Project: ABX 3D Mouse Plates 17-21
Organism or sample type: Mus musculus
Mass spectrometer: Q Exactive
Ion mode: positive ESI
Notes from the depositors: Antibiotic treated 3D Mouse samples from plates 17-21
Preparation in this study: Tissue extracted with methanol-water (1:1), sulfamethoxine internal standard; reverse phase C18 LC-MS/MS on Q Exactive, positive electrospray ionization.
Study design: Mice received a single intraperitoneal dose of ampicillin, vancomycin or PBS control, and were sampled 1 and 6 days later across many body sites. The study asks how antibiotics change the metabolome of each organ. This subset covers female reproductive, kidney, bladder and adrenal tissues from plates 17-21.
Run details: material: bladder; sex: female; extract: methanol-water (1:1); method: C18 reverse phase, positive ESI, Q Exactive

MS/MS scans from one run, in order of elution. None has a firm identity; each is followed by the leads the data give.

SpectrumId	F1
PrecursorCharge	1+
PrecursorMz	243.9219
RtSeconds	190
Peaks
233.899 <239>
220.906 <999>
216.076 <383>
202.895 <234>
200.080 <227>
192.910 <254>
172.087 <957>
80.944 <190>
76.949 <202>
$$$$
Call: Reads as inorganic or metal-containing ion. (p = 0.65)

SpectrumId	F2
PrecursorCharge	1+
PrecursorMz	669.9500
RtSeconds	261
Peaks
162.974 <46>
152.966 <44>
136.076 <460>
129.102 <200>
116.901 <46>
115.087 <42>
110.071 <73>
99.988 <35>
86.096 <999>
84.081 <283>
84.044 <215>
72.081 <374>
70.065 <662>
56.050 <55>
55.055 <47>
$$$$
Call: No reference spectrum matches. No confident formula. Small ions: 136.076 C8H10NO+, 129.102 C6H13N2O+, 110.071 C5H8N3+, 86.096 C5H12N+, 84.081 C5H10N+, 84.044 C4H6NO+, 72.081 C4H10N+, 70.065 C4H8N+, 56.050 C3H6N+. Often a marker: 136.076 (tyrosine immonium), 86.096 (leucine or isoleucine immonium), 84.081 (lysine or pipecolate immonium); isomers are possible.

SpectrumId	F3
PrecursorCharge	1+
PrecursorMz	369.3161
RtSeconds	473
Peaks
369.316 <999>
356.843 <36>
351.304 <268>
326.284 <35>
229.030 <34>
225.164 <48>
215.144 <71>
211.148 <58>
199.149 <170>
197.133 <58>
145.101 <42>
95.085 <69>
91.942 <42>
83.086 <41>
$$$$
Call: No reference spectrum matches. No confident formula. Small ions: 145.101 C11H13+, 95.085 C7H11+, 83.086 C6H11+.

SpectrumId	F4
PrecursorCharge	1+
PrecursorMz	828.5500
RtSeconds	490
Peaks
567.937 <68>
419.462 <67> C30H59+
302.847 <61>
255.002 <64>
223.080 <61>
184.073 <999> C5H15NO4P+
153.013 <52>
146.982 <317>
86.096 <433> C5H12N+
81.980 <52>
67.054 <44> C5H7+
51.935 <43>
$$$$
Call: Likely the lipid PC 40:9 (C48H78NO8P, [M+H]+). (p = 0.82)

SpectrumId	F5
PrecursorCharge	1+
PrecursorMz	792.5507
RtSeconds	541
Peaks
768.667 <80>
651.531 <122>
368.928 <77>
244.307 <70>
184.073 <999> C5H15NO4P+
171.155 <65>
131.085 <94> C10H11+
119.085 <83> C9H11+
111.988 <58>
109.100 <90> C8H13+
95.085 <274> C7H11+
93.070 <72> C7H9+
91.908 <72>
91.054 <88> C7H7+
85.972 <57>
85.101 <85> C6H13+
81.070 <150> C6H9+
79.054 <67> C6H7+
71.086 <109> C5H11+
67.055 <103> C5H7+
59.078 <51>
57.070 <126> C4H9+
$$$$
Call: Tentative composition C45H79NO8P+. (p = 0.85)
